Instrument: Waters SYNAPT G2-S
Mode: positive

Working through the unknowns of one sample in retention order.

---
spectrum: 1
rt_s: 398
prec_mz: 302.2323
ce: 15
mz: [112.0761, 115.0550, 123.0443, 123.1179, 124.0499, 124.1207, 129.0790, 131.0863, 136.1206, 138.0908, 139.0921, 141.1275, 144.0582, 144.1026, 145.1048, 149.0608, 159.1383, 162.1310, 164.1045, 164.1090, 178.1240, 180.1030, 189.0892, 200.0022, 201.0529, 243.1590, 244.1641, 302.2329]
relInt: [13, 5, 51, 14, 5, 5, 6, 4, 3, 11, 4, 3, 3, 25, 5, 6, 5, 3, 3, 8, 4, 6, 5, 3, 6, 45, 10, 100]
assignment: ["C6H10NO+", "C9H7+", "C7H7O2+", "C9H15+", null, null, null, "C10H11+", null, "C8H12NO+", null, "C9H17O+", null, "C7H14NO2+", null, "C9H9O2+", "C9H19O2+", null, null, null, null, null, null, null, null, "C13H23O4+ loss of C3H9N", null, "precursor"]
Likely the lipid CAR 9:0 (C16H31NO4, [M+H]+).

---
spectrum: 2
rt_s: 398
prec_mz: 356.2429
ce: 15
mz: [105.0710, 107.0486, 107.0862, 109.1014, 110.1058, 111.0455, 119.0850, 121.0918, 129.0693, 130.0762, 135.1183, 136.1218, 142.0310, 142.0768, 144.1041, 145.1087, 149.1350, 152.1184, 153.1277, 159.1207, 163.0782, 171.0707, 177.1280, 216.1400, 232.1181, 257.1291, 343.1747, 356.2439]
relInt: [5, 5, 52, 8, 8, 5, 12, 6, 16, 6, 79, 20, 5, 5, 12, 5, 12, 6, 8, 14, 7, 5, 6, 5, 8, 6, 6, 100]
assignment: ["C8H9+", "C7H7O+", "C8H11+", "C8H13+", null, "C6H7O2+", "C9H11+", null, "C10H9+", null, "C10H15+", null, null, null, null, null, null, null, "C10H17O+", null, null, null, "C12H17O+", null, "C10H18NO5+", null, null, "precursor"]
Likely formula C19H33NO5 ([M+H]+, ion C19H34NO5+). A better scan would help confirm this.

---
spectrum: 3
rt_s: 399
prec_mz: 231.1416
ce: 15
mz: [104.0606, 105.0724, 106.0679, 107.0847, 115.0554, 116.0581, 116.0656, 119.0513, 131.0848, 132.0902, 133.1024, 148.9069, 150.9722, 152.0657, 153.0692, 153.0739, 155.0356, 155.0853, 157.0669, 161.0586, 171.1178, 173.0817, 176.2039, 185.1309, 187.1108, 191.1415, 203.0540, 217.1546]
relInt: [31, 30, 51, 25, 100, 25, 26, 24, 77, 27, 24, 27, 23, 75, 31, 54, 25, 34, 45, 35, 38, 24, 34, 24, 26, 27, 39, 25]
Ranked ion formulas (unconfirmed): C12H23O2S+, score 0.45.

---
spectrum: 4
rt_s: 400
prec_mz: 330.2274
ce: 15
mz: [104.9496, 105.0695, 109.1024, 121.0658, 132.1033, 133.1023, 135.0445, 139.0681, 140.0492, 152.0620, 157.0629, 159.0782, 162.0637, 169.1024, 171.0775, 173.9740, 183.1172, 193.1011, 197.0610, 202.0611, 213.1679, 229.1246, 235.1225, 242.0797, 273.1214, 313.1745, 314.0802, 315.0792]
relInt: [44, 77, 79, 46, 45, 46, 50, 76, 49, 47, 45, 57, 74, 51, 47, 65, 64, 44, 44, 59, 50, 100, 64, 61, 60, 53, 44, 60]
Tentative composition C17H32NO5+. Another ion of the same compound would help confirm this. Much of the strong signal is not assigned to this ion.

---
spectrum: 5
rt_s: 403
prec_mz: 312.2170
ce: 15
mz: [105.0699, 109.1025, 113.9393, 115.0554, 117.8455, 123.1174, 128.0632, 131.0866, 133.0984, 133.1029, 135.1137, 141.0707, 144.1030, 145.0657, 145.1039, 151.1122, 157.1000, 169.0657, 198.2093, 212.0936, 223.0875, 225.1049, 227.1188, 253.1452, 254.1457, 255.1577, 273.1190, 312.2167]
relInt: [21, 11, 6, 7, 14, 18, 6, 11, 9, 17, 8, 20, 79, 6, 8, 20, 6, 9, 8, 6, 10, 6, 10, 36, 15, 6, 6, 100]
assignment: ["C8H9+", "C8H13+", null, "C9H7+", null, "C9H15+", null, "C10H11+", null, null, null, "C11H9+", "C7H14NO2+", "C10H9O+", null, "C10H15O+", "C12H13+", "C12H9O+", null, "C10H14NO4+", null, null, null, "C14H21O4+ loss of C3H9N", null, "C14H23O4+ loss of C3H7N", null, "precursor"]
Tentative composition C17H30NO4+.

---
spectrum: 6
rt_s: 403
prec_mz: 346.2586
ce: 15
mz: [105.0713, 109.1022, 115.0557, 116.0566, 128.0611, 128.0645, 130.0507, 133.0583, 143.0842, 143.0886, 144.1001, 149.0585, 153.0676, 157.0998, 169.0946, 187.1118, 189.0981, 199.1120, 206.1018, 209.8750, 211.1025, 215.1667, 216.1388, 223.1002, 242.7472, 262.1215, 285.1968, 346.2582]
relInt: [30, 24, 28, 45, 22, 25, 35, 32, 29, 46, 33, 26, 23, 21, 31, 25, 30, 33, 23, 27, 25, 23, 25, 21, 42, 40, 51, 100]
Tentative composition C18H36NO5+. Another ion of the same compound would help confirm this. Much of the strong signal is not assigned to this ion.

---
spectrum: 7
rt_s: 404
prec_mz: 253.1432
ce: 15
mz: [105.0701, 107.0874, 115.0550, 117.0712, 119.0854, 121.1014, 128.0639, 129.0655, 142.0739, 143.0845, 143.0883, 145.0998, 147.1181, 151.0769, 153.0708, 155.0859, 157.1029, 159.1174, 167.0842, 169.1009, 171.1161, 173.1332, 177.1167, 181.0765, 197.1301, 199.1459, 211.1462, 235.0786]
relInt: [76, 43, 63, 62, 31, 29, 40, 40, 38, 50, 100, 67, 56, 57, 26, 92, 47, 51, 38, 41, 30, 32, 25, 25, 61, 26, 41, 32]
Tentative composition C14H21O4+.

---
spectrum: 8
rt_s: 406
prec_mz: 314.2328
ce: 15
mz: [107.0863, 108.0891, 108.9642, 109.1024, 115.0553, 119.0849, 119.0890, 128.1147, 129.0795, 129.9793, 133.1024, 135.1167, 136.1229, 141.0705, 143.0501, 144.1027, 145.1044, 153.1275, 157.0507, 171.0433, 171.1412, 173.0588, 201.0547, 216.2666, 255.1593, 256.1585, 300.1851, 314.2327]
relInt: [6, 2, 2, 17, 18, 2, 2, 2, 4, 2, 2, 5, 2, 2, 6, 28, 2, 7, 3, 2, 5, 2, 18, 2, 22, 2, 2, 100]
assignment: ["C8H11+", null, null, "C8H13+", "C9H7+", "C9H11+", null, null, null, null, "C10H13+", "C10H15+", null, "C11H9+", "C10H7O+", "C7H14NO2+", null, "C10H17O+", "C7H9O4+", null, null, null, null, null, "C14H23O4+ loss of C3H9N", null, null, "precursor"]
Tentative composition C17H32NO4+.

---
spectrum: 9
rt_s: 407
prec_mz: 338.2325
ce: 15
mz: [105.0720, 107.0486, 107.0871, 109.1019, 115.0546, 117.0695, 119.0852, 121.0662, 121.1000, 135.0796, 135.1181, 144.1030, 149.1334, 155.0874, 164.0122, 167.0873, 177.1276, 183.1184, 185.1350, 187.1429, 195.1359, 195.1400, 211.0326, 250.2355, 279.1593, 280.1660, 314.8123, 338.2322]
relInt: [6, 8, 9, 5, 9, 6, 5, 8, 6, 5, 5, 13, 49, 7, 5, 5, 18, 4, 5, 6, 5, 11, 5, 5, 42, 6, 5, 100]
assignment: [null, "C7H7O+", null, "C8H13+", "C9H7+", "C9H9+", "C9H11+", "C8H9O+", "C9H13+", "C9H11O+", "C10H15+", "C7H14NO2+", "C11H17+", null, null, null, "C12H17O+", "C14H15+", null, null, null, null, null, null, "C16H23O4+ loss of C3H9N", null, null, "precursor"]
Tentative composition C19H32NO4+.

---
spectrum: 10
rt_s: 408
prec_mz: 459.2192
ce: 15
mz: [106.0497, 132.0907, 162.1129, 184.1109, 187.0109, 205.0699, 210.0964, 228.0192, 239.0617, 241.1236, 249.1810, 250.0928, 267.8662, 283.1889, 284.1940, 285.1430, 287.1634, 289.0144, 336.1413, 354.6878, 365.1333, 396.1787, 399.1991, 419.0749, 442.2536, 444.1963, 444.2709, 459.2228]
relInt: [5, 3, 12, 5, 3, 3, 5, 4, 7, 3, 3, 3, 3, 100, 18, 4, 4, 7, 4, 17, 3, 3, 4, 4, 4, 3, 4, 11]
assignment: [null, null, null, null, null, null, null, null, null, null, null, null, null, "C14H28NaO4+", null, null, null, "C8H10NaO10+", null, null, null, null, "C18H32NaO8+ loss of C2H4O2", null, null, null, null, "precursor"]
Likely formula C20H36O10 ([M+Na]+, ion C20H36NaO10+). A better scan would help confirm this.

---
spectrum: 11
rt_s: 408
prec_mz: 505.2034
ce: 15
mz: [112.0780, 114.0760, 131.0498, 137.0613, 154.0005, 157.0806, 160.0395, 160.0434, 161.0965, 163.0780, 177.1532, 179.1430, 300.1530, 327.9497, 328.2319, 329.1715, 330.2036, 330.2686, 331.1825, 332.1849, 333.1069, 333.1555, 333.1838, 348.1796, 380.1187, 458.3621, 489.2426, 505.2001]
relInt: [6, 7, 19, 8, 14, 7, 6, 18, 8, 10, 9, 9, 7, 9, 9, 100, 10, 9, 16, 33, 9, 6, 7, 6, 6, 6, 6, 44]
assignment: [null, null, "C9H7O+", null, null, null, null, null, "C11H13O+", null, null, "C12H19O+", null, null, null, "C18H26NaO4+", null, null, null, null, null, "C15H25O8+", null, null, null, null, null, "precursor"]
Likely formula C24H34O10 ([M+Na]+, ion C24H34NaO10+). A better scan would help confirm this.

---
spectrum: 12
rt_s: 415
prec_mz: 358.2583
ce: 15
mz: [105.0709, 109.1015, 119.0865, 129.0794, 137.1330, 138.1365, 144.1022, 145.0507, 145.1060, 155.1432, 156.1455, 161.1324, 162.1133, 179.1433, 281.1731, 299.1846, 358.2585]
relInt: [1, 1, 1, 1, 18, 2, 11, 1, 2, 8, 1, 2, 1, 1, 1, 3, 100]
assignment: ["C8H9+", "C8H13+", null, null, "C10H17+", null, "C7H14NO2+", "C6H9O4+", null, "C10H19O+", null, "C12H17+", null, "C12H19O+", null, "C16H27O5+ loss of C3H9N", "precursor"]
Likely formula C19H35NO5 ([M+H]+, ion C19H36NO5+).

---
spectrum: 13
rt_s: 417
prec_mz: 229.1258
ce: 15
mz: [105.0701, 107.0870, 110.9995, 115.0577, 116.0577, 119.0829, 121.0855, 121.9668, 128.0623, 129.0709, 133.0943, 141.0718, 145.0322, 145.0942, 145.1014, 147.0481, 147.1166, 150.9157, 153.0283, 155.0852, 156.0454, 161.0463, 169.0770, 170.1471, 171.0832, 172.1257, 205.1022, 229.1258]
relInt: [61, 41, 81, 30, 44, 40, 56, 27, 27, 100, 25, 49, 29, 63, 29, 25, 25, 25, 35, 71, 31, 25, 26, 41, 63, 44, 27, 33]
Small ions: 107.0870 C8H11+.

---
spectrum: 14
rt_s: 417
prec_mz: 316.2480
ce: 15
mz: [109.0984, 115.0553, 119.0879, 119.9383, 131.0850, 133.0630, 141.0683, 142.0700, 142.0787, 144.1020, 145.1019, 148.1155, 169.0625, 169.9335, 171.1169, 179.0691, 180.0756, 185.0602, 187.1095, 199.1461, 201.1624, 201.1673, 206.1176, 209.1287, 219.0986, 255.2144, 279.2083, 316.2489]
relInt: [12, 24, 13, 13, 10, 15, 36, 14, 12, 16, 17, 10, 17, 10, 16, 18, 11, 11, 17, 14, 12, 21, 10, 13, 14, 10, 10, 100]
Tentative composition C17H34NO4+. A better scan would help confirm this. Much of the strong signal is not assigned to this ion.

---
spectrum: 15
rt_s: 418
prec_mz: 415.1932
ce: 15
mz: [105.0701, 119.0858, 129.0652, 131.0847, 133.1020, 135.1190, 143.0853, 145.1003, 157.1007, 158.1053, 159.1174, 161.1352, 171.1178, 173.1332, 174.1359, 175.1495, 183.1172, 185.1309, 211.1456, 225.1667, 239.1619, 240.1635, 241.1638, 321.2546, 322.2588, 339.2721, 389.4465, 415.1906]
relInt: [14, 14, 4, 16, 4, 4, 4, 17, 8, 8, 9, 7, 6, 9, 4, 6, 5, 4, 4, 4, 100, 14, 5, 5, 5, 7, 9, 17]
Losses from the precursor: C6H8O6 to 239.1619. Small ions: 173.1332 C13H17+, 171.1178 C13H15+, 159.1174 C12H15+, 119.0858 C9H11+, 105.0701 C8H9+.

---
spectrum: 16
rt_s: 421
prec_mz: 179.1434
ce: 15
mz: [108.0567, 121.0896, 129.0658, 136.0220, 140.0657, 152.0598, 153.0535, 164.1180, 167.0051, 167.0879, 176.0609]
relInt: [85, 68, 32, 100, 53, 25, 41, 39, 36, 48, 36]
Tentative composition C12H19O+. Another ion of the same compound would help confirm this. Much of the strong signal is not assigned to this ion.

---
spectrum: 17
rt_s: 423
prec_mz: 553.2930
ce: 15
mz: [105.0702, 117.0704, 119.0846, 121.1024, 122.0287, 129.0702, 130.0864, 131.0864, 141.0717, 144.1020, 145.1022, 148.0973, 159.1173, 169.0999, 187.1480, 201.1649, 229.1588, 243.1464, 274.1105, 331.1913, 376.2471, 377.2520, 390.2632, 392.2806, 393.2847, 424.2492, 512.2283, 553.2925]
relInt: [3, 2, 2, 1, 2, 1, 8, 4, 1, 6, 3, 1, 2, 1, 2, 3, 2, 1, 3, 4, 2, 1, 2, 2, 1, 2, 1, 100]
Losses from the precursor: C5H7NO3 to 424.2492. Small ions: 159.1173 C12H15+, 148.0973 C6H14NO3+, 145.1022 C11H13+, 131.0864 C10H11+, 129.0702 C10H9+, 121.1024 C9H13+, 117.0704 C9H9+, 105.0702 C8H9+.

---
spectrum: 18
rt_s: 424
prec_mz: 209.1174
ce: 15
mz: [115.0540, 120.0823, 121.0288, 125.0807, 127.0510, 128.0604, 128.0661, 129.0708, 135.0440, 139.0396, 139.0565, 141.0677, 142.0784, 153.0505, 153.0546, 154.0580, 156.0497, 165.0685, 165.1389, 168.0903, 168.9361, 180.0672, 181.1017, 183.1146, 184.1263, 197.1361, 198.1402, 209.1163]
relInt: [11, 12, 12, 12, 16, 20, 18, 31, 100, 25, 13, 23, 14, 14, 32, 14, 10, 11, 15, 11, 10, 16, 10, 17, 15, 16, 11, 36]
Ranked ion formulas (unconfirmed): C12H17O3+, score 0.27. Losses from the precursor: C4H8 to 153.0546.

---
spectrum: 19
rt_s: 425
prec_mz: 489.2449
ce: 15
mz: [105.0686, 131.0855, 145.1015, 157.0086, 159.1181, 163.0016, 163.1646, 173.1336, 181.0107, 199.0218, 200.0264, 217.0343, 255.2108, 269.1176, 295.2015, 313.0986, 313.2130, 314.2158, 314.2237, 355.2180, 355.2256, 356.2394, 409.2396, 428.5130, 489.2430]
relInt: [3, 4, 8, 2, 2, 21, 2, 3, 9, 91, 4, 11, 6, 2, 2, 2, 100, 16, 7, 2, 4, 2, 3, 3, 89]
assignment: [null, "C10H11+", "C11H13+", null, null, null, null, null, "C6H6NaO5+", "C6H8NaO6+", null, "C8H9O7+", null, null, null, null, "C19H30NaO2+", null, null, null, null, null, null, null, "precursor"]
[M+Na]+ of C25H38O8; probably Androsterone glucuronide, CC12CCC3C(CCC4CC(OC5OC(C(=O)O)C(O)C(O)C5O)CCC43C)C1CCC2=O or a near isomer.
Ranked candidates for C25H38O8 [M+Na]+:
  Androsterone glucuronide, CC12CCC3C(CCC4CC(OC5OC(C(=O)O)C(O)C(O)C5O)CCC43C)C1CCC2=O (0.87)
  5alpha-dihydrotestosterone 17-O-(beta-glucuronate), CC12CCC(=O)CC1CCC1C2CCC2(C)C(OC3OC(C(=O)O)C(O)C(O)C3O)CCC12 (0.05)
  something else (0.08)
